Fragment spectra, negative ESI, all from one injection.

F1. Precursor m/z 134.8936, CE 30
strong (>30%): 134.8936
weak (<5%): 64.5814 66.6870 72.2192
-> Reads as inorganic or metal-containing ion. This scan alone may not settle the call. RT = 889 s

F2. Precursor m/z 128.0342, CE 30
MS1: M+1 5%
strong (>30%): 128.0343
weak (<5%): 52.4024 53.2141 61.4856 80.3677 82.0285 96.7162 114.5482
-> The ion is C5H6NO3-. This scan alone may not settle the call. RT = 892 s

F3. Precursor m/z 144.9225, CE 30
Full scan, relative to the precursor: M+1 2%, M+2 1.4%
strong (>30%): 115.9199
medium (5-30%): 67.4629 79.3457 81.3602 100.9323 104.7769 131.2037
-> Reads as inorganic or metal-containing ion. RT = 896 s

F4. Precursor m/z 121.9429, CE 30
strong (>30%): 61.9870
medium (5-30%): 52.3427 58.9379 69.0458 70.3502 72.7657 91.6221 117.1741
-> Reads as inorganic or metal-containing ion. This scan alone may not settle the call. RT = 887 s

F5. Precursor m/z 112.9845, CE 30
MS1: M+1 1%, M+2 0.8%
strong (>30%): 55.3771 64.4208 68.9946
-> The ion is C2F3O2-. This scan alone may not settle the call. Some main peaks are unassigned, so the spectrum may be mixed. RT = 893 s

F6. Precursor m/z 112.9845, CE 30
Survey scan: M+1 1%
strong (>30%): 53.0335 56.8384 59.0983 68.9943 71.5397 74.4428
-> The ion is C2F3O2-. This scan alone may not settle the call. Some main peaks are unassigned, so the spectrum may be mixed. RT = 897 s

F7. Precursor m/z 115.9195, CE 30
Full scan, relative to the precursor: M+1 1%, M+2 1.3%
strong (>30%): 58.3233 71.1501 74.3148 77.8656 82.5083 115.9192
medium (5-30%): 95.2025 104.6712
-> Reads as inorganic or metal-containing ion. This scan alone may not settle the call. RT = 885 s

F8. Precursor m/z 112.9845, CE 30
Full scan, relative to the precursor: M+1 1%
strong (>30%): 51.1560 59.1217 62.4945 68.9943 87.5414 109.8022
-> The ion is C2F3O2-. This scan alone may not settle the call. Some main peaks are unassigned, so the spectrum may be mixed. RT = 890 s

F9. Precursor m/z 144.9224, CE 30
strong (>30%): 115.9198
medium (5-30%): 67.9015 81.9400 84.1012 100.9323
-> Reads as inorganic or metal-containing ion. RT = 890 s

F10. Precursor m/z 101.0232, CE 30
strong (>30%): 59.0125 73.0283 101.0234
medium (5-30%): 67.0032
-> Best ion formula, uncertain: C4H5O3-. The spectrum may be mixed. RT = 887 s.
Fragment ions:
  101.0234 = precursor
  73.0283 = C3H5O2- loss of CO
  59.0125 = C2H3O2- loss of C2H2O

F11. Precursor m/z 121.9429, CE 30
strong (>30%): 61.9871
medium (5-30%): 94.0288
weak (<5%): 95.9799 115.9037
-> Reads as inorganic or metal-containing ion. RT = 894 s

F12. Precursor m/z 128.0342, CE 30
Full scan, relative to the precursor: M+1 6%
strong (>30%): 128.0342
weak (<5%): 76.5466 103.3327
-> Best ion formula, uncertain: C5H6NO3-. This scan alone may not settle the call. RT = 886 s

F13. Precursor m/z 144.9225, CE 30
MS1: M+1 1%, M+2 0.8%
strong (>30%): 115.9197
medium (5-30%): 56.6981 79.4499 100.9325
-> Reads as inorganic or metal-containing ion. RT = 886 s

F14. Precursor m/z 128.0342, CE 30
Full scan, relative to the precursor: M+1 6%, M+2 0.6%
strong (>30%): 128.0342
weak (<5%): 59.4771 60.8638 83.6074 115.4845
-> The ion is C5H6NO3-. This scan alone may not settle the call. RT = 889 s

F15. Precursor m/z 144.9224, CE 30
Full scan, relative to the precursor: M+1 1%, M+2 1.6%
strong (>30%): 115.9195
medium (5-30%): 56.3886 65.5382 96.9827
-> Reads as inorganic or metal-containing ion. This scan alone may not settle the call. RT = 893 s

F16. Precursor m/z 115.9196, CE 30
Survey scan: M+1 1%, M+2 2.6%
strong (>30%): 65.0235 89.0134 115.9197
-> Reads as inorganic or metal-containing ion. This scan alone may not settle the call. RT = 888 s

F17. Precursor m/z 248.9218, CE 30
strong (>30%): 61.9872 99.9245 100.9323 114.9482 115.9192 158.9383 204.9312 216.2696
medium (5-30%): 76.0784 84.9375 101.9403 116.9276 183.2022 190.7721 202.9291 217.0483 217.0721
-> Reads as inorganic or metal-containing ion. RT = 894 s

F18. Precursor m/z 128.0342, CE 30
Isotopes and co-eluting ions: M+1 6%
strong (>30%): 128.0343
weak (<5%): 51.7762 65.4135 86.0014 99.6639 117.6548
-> Best ion formula, uncertain: C5H6NO3-. This scan alone may not settle the call. RT = 895 s

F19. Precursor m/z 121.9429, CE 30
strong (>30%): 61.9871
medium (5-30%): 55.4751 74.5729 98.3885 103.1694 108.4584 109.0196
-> Reads as inorganic or metal-containing ion. This scan alone may not settle the call. RT = 884 s

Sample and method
Source: Arabidopsis thaliana
Mass spectrometer: Thermo Q Exactive HF hybrid Orbitrap
Material: plant tissue
Method: HILIC amide, negative mode
Data set: Arabidopsis Nit1 knockout metabolomics
